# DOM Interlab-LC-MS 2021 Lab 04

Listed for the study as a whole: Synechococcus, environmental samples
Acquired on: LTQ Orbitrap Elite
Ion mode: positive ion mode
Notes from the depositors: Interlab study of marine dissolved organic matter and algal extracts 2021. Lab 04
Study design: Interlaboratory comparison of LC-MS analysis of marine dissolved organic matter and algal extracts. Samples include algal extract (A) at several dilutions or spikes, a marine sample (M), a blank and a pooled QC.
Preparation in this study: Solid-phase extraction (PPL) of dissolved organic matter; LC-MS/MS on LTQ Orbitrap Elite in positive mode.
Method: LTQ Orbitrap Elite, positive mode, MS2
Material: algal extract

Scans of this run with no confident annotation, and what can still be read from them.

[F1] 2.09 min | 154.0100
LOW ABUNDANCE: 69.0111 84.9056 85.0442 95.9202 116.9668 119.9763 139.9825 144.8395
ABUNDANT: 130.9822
Likely inorganic or metal-containing ion. (p = 0.80)

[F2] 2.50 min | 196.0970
LOW ABUNDANCE: 75.9354 84.9153 88.0547 119.0489 [C8H7O+ (C2H7NO2 lost)] 162.1395 182.1977 196.0961 [C10H14NO3+ (precursor)]
LESS ABUNDANT: 137.0602 [C8H9O2+ (C2H5NO lost)] 179.0705 [C10H11O3+ (NH3 lost)]
ABUNDANT: 136.0762 [C8H10NO+ (C2H4O2 lost)]
Tentatively Tyrosine methyl ester, COC(=O)C(N)Cc1ccc(O)cc1 (C10H13NO3, [M+H]+). Likely class: Carboxylic acids and derivatives. (p = 0.56).
Chance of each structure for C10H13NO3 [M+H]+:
  Tyrosine methyl ester, COC(=O)C(N)Cc1ccc(O)cc1 0.56
  methyl 2-amino-3-(2-hydroxyphenyl)propanoate, COC(=O)C(N)Cc1ccccc1O 0.03
  none of these 0.41

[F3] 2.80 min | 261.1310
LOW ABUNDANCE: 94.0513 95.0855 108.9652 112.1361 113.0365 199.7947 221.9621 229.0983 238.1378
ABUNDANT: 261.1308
Best ion formula, uncertain: C10H22NaO6+. Another ion of the same compound would help confirm this.

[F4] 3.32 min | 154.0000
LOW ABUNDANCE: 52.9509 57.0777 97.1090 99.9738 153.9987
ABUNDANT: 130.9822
Likely inorganic or metal-containing ion. (p = 0.65)

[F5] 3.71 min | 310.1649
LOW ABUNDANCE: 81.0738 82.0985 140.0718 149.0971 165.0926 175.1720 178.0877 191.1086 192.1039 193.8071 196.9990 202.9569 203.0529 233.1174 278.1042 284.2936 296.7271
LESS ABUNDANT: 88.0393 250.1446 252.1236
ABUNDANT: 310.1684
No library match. Tentative formulas, best first: C16H24NO5+, score 0.33. Mass differences fit C2H4O2 to 250.1446. Low-mass fragments fit 149.0971 C10H13O+, 88.0393 C3H6NO2+.

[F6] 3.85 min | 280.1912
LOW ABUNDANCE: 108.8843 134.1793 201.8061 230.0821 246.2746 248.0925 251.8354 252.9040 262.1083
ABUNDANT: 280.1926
Best ion formula, uncertain: C16H26NO3+.

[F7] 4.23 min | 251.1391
LOW ABUNDANCE: 58.0854 81.8949 91.0182 113.8506 113.8833 136.8599 141.1400 157.9327 163.0751 [C10H11O2+ (C3H8N2O lost)] 185.0633 191.1179 [C11H15N2O+ (C2H4O2 lost)] 194.1709 202.1540 205.0251 215.2370 219.1136 [C12H15N2O2+ (CH4O lost)]
LESS ABUNDANT: 251.1409 [C13H19N2O3+ (precursor)]
ABUNDANT: 120.0810 [C8H10N+ (C5H9NO3 lost)] 180.1024 [C10H14NO2+ (C3H5NO lost)]
[M+H]+ of C13H18N2O3; a weak lead is COC(=O)C(Cc1ccccc1)NC(=O)C(C)N or something close to it. (p = 0.61).
Chance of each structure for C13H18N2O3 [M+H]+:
  COC(=O)C(Cc1ccccc1)NC(=O)C(C)N 0.61
  none of these 0.39

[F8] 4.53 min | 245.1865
LOW ABUNDANCE: 72.0810 [C4H10N+ (C8H15NO3 lost)] 75.0078 [C2H3O3+ (C10H22N2 lost)] 78.9379 98.0803 117.1217 120.0371 147.8756 180.1049 186.8764 195.9487 224.9921 245.1853 [C12H25N2O3+ (precursor)]
LESS ABUNDANT: 86.0963 [C5H12N+ (C7H13NO3 lost)]
ABUNDANT: 146.1180 [C7H16NO2+ (C5H9NO lost)]
Ion C12H25N2O3+, likely [M+H]+ of C12H24N2O3; structure open. Likely class: Carboxylic acids and derivatives. (p = 0.78).
Chance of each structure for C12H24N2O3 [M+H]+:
  H-Leu-Ile-OH, CCC(C)C(NC(=O)C(N)CC(C)C)C(=O)O 0.10
  none of these 0.90

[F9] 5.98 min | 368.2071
LOW ABUNDANCE: 61.8919 74.9527 86.8665 93.0777 102.0549 [C4H8NO2+] 229.2092 258.7826 282.1339 [C14H20NO5+ (C5H10O lost)] 302.9337 332.9035 352.3250 365.0352
LESS ABUNDANT: 368.2069 [C19H30NO6+ (precursor)]
ABUNDANT: 308.1866 [C17H26NO4+ (C2H4O2 lost)]
Best ion formula, uncertain: C19H30NO6+. (p = 0.75).
Chance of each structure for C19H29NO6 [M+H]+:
  CC(=O)OC(C)c1ccc2c(c1)OCCOCCN(C)CCOCCO2 (in silico) 0.07
  COCC(=O)N1CCCCc2ccccc2OCC(O)C(O)C(OC)C1 0.05
  none of these 0.88

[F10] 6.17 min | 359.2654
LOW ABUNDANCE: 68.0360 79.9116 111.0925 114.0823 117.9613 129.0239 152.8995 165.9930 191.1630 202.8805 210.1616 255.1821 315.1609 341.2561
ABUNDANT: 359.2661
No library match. Tentative formulas, best first: C17H35N4O4+, score 0.69. If right, neutral C17H34N4O4, [M+H]+. If C17H35N4O4+: fragments: 341.2561 C17H33N4O3+, 255.1821 C12H23N4O2+, 111.0925 C6H11N2+. Mass differences fit H2O to 341.2561.

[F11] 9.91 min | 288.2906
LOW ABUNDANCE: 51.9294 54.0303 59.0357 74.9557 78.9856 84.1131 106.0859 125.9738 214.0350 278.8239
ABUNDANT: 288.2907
Ion formula C17H38NO2+; adduct and structure open.

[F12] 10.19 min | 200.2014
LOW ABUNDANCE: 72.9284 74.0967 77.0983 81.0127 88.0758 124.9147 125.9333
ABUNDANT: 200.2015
Best ion formula, uncertain: C12H26NO+.

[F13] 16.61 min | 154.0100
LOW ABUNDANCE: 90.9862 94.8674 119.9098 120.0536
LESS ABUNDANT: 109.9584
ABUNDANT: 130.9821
Likely inorganic or metal-containing ion. (p = 0.65)
